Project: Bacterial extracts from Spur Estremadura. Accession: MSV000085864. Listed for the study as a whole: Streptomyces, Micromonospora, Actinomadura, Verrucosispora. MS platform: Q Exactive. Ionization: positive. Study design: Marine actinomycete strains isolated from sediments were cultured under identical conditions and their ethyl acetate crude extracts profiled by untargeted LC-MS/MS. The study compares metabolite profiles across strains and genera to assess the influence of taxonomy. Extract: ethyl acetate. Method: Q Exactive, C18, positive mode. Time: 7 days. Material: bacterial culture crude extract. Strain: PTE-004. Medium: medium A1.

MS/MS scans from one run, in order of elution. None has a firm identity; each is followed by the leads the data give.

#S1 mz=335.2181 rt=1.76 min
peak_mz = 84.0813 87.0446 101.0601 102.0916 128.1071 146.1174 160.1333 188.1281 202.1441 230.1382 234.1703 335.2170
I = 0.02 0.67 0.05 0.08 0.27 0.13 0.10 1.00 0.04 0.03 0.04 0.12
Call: Best ion formula, uncertain: C15H31N2O6+.
Peak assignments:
335.2170: C15H31N2O6+ precursor
202.1441: C10H20NO3+
188.1281: C9H18NO3+
160.1333: C8H18NO2+
146.1174: C7H16NO2+
128.1071: C7H14NO+
102.0916: C5H12NO+
101.0601: C5H9O2+
87.0446: C4H7O2+

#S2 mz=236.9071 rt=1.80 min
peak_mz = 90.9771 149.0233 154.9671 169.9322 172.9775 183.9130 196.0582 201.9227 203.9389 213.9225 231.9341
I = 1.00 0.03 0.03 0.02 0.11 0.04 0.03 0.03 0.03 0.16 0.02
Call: Reads as inorganic or metal-containing ion.

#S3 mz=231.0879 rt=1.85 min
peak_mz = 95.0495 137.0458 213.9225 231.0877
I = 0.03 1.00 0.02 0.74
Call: Best ion formula, uncertain: C11H11N4O2+.
Peak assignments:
231.0877: C11H11N4O2+ precursor
137.0458: C5H5N4O+ (C6H6O lost)

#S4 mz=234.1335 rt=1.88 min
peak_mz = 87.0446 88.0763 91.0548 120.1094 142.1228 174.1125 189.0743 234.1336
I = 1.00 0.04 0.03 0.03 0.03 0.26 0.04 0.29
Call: [M+H]+ of C10H19NO5; best candidate, uncertain: 2-[2-acetyloxyethyl(2-hydroxyethyl)amino]ethyl acetate, CC(=O)OCCN(CCO)CCOC(C)=O. Class: Carboxylic acids and derivatives.
Peak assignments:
234.1336: C10H20NO5+ precursor
174.1125: C8H16NO3+ (C2H4O2 lost)
87.0446: C4H7O2+
Possible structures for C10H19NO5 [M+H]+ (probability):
0.64 2-[2-acetyloxyethyl(2-hydroxyethyl)amino]ethyl acetate, CC(=O)OCCN(CCO)CCOC(C)=O
0.36 not listed

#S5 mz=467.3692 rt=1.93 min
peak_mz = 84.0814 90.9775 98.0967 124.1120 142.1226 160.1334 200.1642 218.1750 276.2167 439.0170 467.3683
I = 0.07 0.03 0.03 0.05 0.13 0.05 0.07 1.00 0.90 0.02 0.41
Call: Best ion formula, uncertain: C23H51N2O7+.
Peak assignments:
467.3683: C23H51N2O7+ precursor
276.2167: C14H30NO4+
218.1750: C11H24NO3+
200.1642: C11H22NO2+
160.1334: C8H18NO2+
142.1226: C8H16NO+
124.1120: C8H14N+
84.0814: C5H10N+

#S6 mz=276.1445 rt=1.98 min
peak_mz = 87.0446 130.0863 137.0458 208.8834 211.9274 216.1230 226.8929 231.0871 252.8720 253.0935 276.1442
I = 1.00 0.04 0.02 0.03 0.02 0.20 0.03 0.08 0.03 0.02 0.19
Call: Likely 2-[bis(2-acetyloxyethyl)amino]ethyl acetate, CC(=O)OCCN(CCOC(C)=O)CCOC(C)=O (C12H21NO6, [M+H]+). Class: Carboxylic acids and derivatives.
Peak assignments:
276.1442: C12H22NO6+ precursor
231.0871: C10H15O6+ (C2H7N lost)
216.1230: C10H18NO4+ (C2H4O2 lost)
130.0863: C6H12NO2+
87.0446: C4H7O2+
Possible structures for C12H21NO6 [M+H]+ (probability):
0.75 2-[bis(2-acetyloxyethyl)amino]ethyl acetate, CC(=O)OCCN(CCOC(C)=O)CCOC(C)=O
0.25 not listed

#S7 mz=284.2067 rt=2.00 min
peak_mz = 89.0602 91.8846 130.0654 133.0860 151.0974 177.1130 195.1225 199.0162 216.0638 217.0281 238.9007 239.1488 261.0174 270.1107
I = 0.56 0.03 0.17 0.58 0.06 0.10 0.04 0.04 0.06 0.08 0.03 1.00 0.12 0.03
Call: [M+NH4]+ of C12H26O6; best candidate, uncertain: 3,6,9,12,15-Pentaoxaheptadecan-1-ol, CCOCCOCCOCCOCCOCCO. Class: Organooxygen compounds.
Peak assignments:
239.1488: C10H23O6+ (C2H7N lost)
195.1225: C8H19O5+ (C4H11NO lost)
151.0974: C6H15O4+
133.0860: C6H13O3+
89.0602: C4H9O2+
Possible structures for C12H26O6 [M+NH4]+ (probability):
0.53 3,6,9,12,15-Pentaoxaheptadecan-1-ol, CCOCCOCCOCCOCCOCCO
0.47 not listed

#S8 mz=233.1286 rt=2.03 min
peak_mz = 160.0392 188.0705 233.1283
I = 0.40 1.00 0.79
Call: C13H17N2O2+; most likely C13H16N2O2 as [M+H]+. No structure assigned.
Peak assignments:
233.1283: C13H17N2O2+ precursor
188.0705: C11H10NO2+ (C2H7N lost)
160.0392: C9H6NO2+ (C4H11N lost)
Possible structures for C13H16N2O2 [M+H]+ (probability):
0.48 2-[3-(dimethylamino)propyl]isoindole-1,3-dione, CN(C)CCCN1C(=O)c2ccccc2C1=O
0.09 2-[3-(ethylamino)propyl]isoindole-1,3-dione, CCNCCCN1C(=O)c2ccccc2C1=O
0.43 not listed

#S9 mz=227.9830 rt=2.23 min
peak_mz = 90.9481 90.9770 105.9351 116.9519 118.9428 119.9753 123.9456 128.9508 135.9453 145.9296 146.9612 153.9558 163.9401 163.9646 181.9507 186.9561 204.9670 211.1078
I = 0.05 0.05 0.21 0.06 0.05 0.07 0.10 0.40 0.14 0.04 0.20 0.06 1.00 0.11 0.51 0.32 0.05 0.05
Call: Reads as inorganic or metal-containing ion.

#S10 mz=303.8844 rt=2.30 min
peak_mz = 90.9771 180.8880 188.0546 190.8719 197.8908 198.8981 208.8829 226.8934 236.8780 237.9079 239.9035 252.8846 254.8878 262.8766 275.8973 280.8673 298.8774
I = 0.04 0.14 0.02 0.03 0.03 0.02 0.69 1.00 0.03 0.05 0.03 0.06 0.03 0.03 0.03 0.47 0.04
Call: Reads as inorganic or metal-containing ion.

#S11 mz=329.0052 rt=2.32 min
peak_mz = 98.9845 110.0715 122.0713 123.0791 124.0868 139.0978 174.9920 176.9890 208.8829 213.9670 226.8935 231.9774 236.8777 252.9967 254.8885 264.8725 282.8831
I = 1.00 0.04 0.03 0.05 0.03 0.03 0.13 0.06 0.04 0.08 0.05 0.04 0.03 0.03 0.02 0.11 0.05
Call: Reads as inorganic or metal-containing ion. A better scan would help confirm this.

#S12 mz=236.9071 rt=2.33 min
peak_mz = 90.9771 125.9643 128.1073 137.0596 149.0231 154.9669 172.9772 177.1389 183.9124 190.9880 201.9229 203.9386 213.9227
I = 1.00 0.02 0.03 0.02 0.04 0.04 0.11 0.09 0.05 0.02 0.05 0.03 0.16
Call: Reads as inorganic or metal-containing ion.

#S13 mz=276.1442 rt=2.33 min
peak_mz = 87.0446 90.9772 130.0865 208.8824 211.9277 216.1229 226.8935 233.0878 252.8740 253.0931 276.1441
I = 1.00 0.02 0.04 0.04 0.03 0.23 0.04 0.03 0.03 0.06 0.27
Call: Likely 2-[bis(2-acetyloxyethyl)amino]ethyl acetate, CC(=O)OCCN(CCOC(C)=O)CCOC(C)=O (C12H21NO6, [M+H]+). Class: Carboxylic acids and derivatives.
Peak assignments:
276.1441: C12H22NO6+ precursor
216.1229: C10H18NO4+ (C2H4O2 lost)
87.0446: C4H7O2+
Possible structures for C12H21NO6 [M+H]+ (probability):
0.75 2-[bis(2-acetyloxyethyl)amino]ethyl acetate, CC(=O)OCCN(CCOC(C)=O)CCOC(C)=O
0.25 not listed

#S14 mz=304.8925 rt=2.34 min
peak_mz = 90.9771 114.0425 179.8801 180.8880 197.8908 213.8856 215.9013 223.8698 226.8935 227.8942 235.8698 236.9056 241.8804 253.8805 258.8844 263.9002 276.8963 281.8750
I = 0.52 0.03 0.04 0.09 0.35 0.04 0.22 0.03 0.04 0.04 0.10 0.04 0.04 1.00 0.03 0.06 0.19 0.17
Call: Reads as inorganic or metal-containing ion.

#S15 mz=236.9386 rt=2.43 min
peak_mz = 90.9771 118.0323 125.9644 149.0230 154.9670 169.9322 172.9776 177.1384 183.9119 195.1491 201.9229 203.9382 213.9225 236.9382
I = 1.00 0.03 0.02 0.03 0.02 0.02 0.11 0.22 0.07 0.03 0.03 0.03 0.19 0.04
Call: Reads as inorganic or metal-containing ion.

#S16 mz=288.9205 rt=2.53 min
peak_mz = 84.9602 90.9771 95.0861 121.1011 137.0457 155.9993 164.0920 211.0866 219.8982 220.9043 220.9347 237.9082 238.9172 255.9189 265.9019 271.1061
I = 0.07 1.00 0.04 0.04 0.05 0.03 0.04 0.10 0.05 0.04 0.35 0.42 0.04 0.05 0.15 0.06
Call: Reads as inorganic or metal-containing ion.

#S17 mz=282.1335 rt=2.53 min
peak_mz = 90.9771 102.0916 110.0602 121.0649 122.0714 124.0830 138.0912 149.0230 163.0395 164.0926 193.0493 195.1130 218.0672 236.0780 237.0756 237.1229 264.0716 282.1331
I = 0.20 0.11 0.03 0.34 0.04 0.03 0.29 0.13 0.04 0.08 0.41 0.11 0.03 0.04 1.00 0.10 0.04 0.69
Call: Best ion formula, uncertain: C14H20NO5+.
Peak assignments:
282.1331: C14H20NO5+ precursor
237.0756: C12H13O5+ (C2H7N lost)
193.0493: C10H9O4+ (C4H11NO lost)
164.0926: C6H14NO4+
149.0230: C8H5O3+
138.0912: C8H12NO+
121.0649: C8H9O+
102.0916: C5H12NO+

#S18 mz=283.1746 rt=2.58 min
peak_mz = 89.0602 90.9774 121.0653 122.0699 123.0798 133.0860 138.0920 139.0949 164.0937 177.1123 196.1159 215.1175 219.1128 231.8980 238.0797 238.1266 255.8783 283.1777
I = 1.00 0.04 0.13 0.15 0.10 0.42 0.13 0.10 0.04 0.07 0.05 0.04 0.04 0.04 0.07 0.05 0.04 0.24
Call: [M+H]+ of C12H26O7; best candidate, uncertain: Hexaethylene glycol, OCCOCCOCCOCCOCCOCCO. Class: Organooxygen compounds.
Peak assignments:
283.1777: C12H27O7+ precursor
177.1123: C8H17O4+
133.0860: C6H13O3+
123.0798: C8H11O+
121.0653: C8H9O+
89.0602: C4H9O2+
Possible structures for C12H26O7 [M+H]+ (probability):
0.56 Hexaethylene glycol, OCCOCCOCCOCCOCCOCCO
0.44 not listed

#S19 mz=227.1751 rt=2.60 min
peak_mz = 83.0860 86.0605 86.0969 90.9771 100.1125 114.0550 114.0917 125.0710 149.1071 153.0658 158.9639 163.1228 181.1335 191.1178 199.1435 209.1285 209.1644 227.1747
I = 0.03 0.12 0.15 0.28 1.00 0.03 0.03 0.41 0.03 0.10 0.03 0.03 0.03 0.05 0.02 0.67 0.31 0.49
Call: C12H23N2O2+; most likely C12H22N2O2 as [M+H]+. No structure assigned.
Peak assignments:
227.1747: C12H23N2O2+ precursor
209.1644: C12H21N2O+ (H2O lost)
125.0710: C6H9N2O+
100.1125: C6H14N+
86.0969: C5H12N+
86.0605: C4H8NO+
Possible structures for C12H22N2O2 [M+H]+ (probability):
0.25 1,8-diazacyclotetradecane-2,7-dione, O=C1CCCCC(=O)NCCCCCCN1
0.75 not listed

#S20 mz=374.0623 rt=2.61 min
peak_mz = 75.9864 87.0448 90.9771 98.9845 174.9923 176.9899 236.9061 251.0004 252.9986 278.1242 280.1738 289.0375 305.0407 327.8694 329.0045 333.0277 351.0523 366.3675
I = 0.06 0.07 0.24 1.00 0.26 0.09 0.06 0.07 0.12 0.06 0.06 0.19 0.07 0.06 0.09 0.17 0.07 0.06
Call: Reads as inorganic or metal-containing ion.

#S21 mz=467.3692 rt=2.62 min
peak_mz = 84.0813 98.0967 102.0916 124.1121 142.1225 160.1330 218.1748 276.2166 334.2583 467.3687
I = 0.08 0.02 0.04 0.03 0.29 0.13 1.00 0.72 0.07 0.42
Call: Best ion formula, uncertain: C23H51N2O7+.
Peak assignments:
467.3687: C23H51N2O7+ precursor
334.2583: C17H36NO5+
276.2166: C14H30NO4+
218.1748: C11H24NO3+
160.1330: C8H18NO2+
142.1225: C8H16NO+
84.0813: C5H10N+

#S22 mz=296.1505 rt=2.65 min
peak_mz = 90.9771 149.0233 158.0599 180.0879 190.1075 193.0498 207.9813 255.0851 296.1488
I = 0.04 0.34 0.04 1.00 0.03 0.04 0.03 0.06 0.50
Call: Formula candidates: C15H22NO5+ (score 0.44, explains 71%).

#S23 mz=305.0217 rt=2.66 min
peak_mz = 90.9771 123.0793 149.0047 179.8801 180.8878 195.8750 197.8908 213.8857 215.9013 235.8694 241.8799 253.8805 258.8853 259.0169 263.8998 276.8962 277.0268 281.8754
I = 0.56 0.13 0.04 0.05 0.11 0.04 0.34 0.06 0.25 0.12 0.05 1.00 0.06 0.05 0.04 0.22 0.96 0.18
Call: Reads as inorganic or metal-containing ion.

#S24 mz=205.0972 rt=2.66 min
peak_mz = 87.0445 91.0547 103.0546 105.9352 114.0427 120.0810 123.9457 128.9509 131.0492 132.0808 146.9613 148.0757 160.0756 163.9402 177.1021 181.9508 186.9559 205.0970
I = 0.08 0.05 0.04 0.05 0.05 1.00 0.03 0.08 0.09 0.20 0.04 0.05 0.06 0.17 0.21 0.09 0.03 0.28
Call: Tentatively O=C1CNC(=O)C(Cc2ccccc2)N1 or a related isomer (C11H12N2O2, [M+H]+). Class: Carboxylic acids and derivatives.
Peak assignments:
205.0970: C11H13N2O2+ precursor
177.1021: C10H13N2O+ (CO lost)
160.0756: C10H10NO+ (CH3NO lost)
148.0757: C9H10NO+ (C2H3NO lost)
132.0808: C9H10N+ (C2H3NO2 lost)
131.0492: C9H7O+ (C2H6N2O lost)
120.0810: C8H10N+ (C3H3NO2 lost)
103.0546: C8H7+
91.0547: C7H7+
87.0445: C4H7O2+
Possible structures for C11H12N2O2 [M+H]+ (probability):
0.55 O=C1CNC(=O)C(Cc2ccccc2)N1
0.03 5-benzyl-1,3-diazinane-4,6-dione, O=C1NCNC(=O)C1Cc1ccccc1
0.42 not listed

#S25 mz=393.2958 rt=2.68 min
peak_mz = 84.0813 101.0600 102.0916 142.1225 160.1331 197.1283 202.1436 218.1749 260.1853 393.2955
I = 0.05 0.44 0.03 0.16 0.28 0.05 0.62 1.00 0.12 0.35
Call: Formula candidates: C19H41N2O6+ (score 0.76, explains 100%). If C19H41N2O6+: fragment formulas: 260.1853 C13H26NO4+, 218.1749 C11H24NO3+, 202.1436 C10H20NO3+, 197.1283 C10H17N2O2+, 160.1331 C8H18NO2+, 142.1225 C8H16NO+, 101.0600 C5H9O2+, 84.0813 C5H10N+.
